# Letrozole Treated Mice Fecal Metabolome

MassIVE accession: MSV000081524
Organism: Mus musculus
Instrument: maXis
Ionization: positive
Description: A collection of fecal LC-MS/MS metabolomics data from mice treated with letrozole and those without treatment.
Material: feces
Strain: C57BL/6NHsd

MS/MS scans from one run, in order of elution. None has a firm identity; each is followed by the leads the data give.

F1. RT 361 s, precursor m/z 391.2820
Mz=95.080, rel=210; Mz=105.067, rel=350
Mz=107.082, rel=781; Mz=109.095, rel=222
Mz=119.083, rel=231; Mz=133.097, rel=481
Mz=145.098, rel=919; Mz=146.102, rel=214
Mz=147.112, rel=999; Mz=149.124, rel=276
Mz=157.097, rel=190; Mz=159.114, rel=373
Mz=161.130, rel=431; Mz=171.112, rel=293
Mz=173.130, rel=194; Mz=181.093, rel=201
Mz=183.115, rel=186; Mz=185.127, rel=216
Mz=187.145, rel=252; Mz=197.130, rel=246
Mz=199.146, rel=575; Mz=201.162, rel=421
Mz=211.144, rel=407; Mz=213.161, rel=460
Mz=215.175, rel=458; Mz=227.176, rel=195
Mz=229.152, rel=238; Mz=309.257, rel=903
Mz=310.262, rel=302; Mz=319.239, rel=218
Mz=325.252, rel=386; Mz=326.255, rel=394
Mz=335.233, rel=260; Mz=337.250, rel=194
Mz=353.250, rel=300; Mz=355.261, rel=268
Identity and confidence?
Composition C24H39O4+; not identified further. This ion alone may not settle the call. Much of the strong signal is not assigned to this ion.

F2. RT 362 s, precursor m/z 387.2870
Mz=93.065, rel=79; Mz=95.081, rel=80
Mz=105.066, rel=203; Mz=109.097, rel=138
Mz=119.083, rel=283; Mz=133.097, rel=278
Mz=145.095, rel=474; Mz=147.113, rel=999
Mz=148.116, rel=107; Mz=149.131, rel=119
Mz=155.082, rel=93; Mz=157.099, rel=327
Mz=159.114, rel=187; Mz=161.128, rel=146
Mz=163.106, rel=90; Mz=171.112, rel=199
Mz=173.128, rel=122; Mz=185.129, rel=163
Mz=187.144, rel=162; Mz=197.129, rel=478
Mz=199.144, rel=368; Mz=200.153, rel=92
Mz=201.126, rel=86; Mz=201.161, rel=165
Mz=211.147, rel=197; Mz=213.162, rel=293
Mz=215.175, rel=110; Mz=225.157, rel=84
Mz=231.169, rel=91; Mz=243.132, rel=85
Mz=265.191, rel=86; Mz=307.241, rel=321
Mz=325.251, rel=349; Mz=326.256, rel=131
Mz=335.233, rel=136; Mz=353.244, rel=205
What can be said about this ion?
Low-mass fragments fit 157.099 C12H13+, 149.131 C11H17+, 145.095 C6H13N2O2+.

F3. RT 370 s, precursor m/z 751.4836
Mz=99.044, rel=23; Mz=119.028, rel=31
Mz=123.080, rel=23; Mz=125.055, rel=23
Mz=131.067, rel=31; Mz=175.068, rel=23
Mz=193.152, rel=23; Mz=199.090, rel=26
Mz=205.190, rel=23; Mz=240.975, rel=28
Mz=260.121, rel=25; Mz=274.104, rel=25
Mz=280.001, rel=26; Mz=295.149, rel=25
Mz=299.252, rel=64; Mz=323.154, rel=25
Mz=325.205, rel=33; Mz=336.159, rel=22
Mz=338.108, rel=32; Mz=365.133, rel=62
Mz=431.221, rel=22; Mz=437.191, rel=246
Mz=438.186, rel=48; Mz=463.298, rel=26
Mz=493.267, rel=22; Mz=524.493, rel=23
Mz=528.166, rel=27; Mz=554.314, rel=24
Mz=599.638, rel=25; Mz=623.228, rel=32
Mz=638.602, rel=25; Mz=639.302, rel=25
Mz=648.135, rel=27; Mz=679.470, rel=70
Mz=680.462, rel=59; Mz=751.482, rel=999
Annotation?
Low-mass fragments fit 123.080 C8H11O+, 99.044 C5H7O2+.

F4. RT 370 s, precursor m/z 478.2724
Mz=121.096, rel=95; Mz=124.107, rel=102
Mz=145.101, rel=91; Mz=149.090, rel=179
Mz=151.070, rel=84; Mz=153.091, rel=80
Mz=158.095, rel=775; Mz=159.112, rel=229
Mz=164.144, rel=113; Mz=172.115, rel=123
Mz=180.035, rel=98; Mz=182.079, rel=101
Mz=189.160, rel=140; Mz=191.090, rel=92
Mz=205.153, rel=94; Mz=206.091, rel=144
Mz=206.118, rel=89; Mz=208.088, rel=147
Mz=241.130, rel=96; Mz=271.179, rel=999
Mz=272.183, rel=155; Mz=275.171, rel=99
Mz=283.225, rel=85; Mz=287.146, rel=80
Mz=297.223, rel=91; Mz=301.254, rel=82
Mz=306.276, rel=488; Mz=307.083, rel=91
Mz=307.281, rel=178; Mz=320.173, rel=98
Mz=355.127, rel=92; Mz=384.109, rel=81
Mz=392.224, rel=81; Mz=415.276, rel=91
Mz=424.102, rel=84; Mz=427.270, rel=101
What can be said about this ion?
Low-mass fragments fit 158.095 C11H12N+, 149.090 C5H13N2O3+, 145.101 C11H13+.

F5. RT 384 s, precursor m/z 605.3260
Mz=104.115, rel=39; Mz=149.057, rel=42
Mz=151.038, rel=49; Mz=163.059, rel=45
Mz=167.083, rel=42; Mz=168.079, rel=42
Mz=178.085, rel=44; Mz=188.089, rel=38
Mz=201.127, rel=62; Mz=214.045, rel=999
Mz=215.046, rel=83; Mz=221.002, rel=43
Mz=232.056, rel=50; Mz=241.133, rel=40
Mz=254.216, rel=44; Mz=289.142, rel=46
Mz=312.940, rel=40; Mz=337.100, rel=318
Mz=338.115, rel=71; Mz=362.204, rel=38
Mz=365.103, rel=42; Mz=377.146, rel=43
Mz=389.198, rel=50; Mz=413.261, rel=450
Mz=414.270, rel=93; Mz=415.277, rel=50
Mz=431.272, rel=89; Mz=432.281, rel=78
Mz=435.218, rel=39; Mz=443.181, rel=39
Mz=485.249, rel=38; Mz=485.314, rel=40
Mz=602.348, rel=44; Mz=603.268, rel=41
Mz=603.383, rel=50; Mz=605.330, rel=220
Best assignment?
Ion formula probably C29H51NO10P+. The selected precursor is its M+1 isotope peak. (p = 0.71)

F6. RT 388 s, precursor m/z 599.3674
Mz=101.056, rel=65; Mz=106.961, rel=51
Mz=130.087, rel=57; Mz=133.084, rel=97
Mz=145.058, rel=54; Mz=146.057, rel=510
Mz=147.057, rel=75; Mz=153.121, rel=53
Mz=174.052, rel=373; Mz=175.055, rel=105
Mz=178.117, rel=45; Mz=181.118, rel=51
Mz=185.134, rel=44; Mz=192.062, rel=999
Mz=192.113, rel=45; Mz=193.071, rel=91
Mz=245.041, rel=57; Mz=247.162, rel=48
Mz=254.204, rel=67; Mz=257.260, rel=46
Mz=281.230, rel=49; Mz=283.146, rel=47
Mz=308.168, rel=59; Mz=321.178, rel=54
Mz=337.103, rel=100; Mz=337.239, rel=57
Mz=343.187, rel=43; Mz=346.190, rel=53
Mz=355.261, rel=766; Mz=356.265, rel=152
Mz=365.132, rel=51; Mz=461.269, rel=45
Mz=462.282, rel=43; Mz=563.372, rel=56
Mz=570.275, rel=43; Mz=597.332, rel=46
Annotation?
Likely formula C34H47NO7 ([M+NH4]+, ion C34H51N2O7+). Class: Steroids and steroid derivatives. A better scan would help confirm this. (p = 0.91).
Structure candidates for C34H47NO7 [M+NH4]+, most likely first: CC(CCC(=O)O)C1CCC2C3C(O)CC4CC(OC(=O)CC5C(=O)Nc6ccccc65)CCC4(C)C3CC(O)C12C (in silico): 0.13; other: 0.87
Peak formulas, by exact mass: 145.058: C5H9N2O3+; 174.052: C10H8NO2+; 245.041: C13H9O5+; 247.162: C11H23N2O4+; 308.168: C13H26NO7+; 321.178: C17H25N2O4+; 343.187: C21H27O4+; 355.261: C24H35O2+; 365.132: C17H21N2O7+; 462.282: C26H40NO6+ loss of C8H11NO

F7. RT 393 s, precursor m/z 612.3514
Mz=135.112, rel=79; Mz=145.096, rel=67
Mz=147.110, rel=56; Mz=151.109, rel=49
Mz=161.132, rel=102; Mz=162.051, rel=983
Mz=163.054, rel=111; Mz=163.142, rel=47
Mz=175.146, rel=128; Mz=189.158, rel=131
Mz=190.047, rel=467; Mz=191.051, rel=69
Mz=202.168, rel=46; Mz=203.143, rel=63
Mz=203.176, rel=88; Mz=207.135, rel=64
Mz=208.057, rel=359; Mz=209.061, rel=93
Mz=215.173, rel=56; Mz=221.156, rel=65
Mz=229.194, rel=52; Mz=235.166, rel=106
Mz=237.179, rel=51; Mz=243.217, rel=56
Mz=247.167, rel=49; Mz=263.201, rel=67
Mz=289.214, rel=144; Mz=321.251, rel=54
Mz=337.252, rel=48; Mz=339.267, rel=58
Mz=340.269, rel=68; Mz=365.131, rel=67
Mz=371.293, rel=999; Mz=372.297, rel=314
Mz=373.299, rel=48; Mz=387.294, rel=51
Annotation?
Low-mass fragments fit 161.132 C12H17+, 147.110 C6H15N2O2+.

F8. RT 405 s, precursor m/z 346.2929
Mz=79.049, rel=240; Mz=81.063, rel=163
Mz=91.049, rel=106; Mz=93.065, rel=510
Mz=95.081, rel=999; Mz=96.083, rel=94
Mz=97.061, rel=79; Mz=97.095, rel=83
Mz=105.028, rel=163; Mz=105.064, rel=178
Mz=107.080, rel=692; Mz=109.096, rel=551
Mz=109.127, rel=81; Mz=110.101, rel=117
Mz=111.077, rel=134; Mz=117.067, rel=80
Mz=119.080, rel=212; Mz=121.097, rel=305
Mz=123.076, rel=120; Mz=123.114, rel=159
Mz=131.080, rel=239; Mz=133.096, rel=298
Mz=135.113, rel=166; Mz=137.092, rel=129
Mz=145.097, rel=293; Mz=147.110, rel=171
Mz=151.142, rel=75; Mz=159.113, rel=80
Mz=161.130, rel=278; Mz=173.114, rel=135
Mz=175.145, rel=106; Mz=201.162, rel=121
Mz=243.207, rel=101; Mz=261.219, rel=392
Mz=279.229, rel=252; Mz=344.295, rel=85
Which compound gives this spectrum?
Ion formula probably C19H40NO4+. Much of the strong signal is not assigned to this ion.

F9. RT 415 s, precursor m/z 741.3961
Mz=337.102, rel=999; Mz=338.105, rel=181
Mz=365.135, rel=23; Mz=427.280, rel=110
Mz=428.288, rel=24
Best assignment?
Ranked ion formulas (unconfirmed): C45H57O9+ (95% of fragment height).

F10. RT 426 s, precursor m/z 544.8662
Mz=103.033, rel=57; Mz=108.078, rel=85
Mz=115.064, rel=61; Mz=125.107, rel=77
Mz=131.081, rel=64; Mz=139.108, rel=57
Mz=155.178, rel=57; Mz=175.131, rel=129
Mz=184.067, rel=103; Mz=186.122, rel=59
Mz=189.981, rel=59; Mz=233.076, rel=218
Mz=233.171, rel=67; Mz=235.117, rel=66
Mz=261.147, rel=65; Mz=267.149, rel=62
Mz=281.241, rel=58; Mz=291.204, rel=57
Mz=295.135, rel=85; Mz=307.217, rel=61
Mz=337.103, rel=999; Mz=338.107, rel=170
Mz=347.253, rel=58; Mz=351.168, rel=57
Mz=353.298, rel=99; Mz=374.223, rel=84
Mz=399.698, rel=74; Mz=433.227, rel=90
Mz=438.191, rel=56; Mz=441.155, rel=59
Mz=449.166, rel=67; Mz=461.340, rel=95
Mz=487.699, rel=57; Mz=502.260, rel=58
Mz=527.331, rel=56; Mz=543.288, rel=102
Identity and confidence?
Low-mass fragments fit 155.178 C11H23+, 125.107 C7H13N2+.

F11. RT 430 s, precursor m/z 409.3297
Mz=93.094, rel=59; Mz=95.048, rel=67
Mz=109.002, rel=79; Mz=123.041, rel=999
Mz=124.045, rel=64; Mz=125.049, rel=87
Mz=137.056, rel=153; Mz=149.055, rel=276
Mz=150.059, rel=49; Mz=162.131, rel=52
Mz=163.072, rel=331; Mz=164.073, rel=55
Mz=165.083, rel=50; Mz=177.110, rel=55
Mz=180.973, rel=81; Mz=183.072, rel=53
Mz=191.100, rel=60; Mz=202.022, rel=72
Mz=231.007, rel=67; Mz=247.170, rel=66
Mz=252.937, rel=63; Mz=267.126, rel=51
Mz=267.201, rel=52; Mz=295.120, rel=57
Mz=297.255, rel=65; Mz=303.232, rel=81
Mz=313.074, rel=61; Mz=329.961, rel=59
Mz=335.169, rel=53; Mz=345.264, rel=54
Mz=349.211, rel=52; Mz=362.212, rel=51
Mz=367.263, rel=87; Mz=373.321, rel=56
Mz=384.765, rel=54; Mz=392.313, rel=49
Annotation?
Ion formula probably C25H45O4+. Much of the strong signal is not assigned to this ion.

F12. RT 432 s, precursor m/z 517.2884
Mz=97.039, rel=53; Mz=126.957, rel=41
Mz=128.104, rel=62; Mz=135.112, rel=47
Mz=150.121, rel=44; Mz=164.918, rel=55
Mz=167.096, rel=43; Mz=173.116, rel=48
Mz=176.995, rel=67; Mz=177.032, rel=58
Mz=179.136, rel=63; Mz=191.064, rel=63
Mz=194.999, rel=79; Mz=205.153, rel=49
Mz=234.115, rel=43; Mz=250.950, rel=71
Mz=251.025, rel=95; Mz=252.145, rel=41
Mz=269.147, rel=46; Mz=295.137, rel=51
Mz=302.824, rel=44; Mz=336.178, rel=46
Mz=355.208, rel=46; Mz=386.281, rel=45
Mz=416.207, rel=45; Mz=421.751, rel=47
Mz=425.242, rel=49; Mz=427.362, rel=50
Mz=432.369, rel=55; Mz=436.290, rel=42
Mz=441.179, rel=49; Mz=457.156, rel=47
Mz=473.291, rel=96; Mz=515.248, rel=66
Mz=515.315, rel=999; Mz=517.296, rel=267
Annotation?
Ion formula probably C24H47NaO8P+. This ion alone may not settle the call. Much of the strong signal is not assigned to this ion.

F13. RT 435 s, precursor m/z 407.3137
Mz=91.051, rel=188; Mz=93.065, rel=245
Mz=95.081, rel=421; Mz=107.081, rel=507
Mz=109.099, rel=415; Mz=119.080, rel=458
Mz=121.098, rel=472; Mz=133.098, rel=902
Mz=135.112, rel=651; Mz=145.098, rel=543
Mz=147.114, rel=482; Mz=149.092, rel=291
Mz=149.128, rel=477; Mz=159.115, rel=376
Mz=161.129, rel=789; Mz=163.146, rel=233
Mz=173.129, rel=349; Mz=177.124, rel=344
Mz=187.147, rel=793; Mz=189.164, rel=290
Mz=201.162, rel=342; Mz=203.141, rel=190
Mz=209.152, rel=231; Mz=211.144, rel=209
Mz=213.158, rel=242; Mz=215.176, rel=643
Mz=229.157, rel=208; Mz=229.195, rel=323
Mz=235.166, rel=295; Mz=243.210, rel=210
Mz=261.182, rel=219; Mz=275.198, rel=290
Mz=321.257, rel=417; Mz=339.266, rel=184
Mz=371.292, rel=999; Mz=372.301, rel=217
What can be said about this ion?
Ion formula probably C25H43O4+. This ion alone may not settle the call. Much of the strong signal is not assigned to this ion.

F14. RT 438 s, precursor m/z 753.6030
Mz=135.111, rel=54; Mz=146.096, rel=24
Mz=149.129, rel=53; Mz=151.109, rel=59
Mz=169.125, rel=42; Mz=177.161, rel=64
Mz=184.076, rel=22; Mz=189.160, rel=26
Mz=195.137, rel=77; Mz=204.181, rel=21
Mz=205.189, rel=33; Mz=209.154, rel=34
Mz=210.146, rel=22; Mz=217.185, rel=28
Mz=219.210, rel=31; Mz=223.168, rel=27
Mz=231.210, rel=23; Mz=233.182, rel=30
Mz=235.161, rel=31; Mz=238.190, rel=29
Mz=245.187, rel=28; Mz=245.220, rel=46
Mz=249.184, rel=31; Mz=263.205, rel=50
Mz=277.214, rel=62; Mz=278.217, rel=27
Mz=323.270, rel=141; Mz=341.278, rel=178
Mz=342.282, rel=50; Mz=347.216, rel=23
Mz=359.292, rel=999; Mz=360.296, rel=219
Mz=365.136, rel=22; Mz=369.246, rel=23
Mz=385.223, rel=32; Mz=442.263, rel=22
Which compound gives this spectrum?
Composition C48H81O6+; not identified further. A better scan would help confirm this. (p = 0.91).
Peak formulas, by exact mass: 177.161: C13H21+; 195.137: C12H19O2+; 277.214: C18H29O2+; 323.270: C24H35+; 341.278: C24H37O+; 359.292: C24H39O2+

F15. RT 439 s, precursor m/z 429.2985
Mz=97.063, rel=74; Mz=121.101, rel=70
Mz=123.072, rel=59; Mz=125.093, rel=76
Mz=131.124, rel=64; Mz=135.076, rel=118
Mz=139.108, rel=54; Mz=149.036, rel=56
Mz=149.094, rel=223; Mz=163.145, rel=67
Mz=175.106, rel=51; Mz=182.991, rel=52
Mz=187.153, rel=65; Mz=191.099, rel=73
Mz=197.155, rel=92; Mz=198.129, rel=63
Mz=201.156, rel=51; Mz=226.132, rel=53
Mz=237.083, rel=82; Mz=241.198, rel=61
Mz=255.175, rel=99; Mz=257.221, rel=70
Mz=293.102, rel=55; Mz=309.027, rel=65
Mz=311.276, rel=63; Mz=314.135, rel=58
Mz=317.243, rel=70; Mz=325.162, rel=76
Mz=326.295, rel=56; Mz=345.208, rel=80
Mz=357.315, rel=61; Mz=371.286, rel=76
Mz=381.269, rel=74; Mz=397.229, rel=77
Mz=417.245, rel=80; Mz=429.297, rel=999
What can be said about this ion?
Ion formula probably C27H41O4+.

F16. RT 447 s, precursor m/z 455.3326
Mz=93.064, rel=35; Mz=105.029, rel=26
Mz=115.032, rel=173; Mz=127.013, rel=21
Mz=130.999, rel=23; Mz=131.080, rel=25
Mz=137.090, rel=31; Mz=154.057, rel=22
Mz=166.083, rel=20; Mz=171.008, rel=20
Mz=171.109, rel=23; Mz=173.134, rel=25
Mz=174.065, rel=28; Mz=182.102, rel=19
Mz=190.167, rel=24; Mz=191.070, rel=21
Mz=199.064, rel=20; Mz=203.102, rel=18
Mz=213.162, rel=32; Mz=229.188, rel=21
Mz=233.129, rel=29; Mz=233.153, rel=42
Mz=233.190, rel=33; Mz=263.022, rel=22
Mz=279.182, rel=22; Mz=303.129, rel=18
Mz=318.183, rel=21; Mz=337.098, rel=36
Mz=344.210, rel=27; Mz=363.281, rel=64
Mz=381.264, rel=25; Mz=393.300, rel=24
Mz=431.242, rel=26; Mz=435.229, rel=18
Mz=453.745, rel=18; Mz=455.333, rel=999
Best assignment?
Ion formula probably C24H48NaO6+.
